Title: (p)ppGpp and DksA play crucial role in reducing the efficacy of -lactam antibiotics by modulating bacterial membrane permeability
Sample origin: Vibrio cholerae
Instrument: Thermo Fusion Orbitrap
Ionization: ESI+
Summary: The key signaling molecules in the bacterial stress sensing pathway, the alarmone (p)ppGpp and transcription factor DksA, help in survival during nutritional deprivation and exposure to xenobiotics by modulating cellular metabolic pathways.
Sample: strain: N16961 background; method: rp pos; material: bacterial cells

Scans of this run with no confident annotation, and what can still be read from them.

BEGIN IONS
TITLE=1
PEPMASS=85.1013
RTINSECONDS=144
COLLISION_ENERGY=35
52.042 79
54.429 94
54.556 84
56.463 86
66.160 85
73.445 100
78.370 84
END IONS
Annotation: Ion formula probably C6H13+. A better scan would help confirm this. Much of the strong signal is not assigned to this ion. The spectrum may be mixed.

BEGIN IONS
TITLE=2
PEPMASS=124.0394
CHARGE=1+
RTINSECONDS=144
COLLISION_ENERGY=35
78.034 13 C5H4N+
80.050 40 C5H6N+
80.977 6
81.070 7
96.045 24 C5H6NO+
112.040 6
124.040 100 C6H6NO2+ precursor
END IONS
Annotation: [M+H]+ of C6H5NO2, probably nicotinic acid, O=C(O)c1cccnc1. Class: Pyridines and derivatives.
Chance of each structure for C6H5NO2 [M+H]+: nicotinic acid, O=C(O)c1cccnc1 (0.74); Isonicotinic acid, O=C(O)c1ccncc1 (0.07); 1,4-dihydrofuro[3,4-b]pyrrol-6-one, O=C1OCc2cc[nH]c21 (0.03); none of these (0.16)

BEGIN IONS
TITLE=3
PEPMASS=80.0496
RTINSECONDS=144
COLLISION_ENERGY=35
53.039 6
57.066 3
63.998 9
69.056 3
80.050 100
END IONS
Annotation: Ion formula probably C5H6N+. May be an in-source fragment.

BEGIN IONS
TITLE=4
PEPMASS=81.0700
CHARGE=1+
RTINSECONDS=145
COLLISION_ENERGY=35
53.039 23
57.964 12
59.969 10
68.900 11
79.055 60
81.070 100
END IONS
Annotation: Composition C6H9+; not identified further.

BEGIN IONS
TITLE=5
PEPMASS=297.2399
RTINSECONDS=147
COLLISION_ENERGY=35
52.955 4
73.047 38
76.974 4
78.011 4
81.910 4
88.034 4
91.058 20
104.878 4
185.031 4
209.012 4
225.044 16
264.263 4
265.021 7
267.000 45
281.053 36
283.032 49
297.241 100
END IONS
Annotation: Composition C16H34NaO3+; not identified further. This ion alone may not settle the call. Much of the strong signal is not assigned to this ion. The spectrum may be mixed.

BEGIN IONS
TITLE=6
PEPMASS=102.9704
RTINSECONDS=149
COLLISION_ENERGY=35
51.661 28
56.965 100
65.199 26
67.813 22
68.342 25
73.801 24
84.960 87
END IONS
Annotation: Likely inorganic or metal-containing ion.

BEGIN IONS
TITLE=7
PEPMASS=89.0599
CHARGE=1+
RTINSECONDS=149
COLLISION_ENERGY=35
61.029 100 C2H5O2+
END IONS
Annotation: [M+H]+ of C4H8O2, probably Ethyl acetate, CCOC(C)=O. A better scan would help confirm this.
Chance of each structure for C4H8O2 [M+H]+: Ethyl acetate, CCOC(C)=O (0.76); none of these (0.24)

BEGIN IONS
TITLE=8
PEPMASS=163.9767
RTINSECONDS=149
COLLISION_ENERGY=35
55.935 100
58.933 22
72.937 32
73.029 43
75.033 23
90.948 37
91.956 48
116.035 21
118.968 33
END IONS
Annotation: Likely inorganic or metal-containing ion.

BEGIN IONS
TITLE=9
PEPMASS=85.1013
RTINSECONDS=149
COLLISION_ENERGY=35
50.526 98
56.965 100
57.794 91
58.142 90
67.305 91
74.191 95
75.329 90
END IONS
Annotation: Composition C6H13+; not identified further. A better scan would help confirm this. Much of the strong signal is not assigned to this ion. The spectrum may be mixed.

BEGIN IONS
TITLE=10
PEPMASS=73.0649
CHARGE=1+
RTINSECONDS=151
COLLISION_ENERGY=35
54.947 11
55.055 100 C4H7+
58.042 12
59.659 10
73.065 58 C4H9O+ precursor
END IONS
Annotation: Composition C4H9O+; not identified further.
Chance of each structure for C4H8O [M+H]+: 2-methylpropanal, CC(C)C=O (0.37); Butanone, CCC(C)=O (0.11); Butanal, CCCC=O (0.08); none of these (0.44)

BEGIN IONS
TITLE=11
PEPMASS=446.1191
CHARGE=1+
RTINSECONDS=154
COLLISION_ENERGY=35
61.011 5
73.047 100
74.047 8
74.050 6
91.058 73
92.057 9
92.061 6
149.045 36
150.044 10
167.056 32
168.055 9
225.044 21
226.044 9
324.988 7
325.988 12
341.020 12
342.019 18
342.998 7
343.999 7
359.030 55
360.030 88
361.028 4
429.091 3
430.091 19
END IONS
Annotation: Likely siloxane background ion.

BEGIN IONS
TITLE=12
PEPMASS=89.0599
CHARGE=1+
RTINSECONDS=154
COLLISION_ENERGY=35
61.029 100 C2H5O2+
END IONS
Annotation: C4H9O2+; most likely C4H8O2 as [M+H]+. No structure assigned.
Chance of each structure for C4H8O2 [M+H]+: Ethyl acetate, CCOC(C)=O (0.30); Isopropyl formate, CC(C)OC=O (0.17); cyclopropyloxymethanol, OCOC1CC1 (0.03); none of these (0.50)

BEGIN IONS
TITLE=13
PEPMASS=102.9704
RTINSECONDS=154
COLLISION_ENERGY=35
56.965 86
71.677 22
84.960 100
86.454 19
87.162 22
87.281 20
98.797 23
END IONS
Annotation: Likely inorganic or metal-containing ion.

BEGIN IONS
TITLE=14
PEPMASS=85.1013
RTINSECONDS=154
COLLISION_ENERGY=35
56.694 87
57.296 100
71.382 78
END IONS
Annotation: Ion formula probably C6H13+. A better scan would help confirm this. Much of the strong signal is not assigned to this ion. The spectrum may be mixed.

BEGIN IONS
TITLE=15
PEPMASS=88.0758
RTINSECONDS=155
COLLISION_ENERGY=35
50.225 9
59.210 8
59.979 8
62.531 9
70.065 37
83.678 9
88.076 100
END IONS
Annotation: Composition C4H10NO+; not identified further. A better scan would help confirm this.
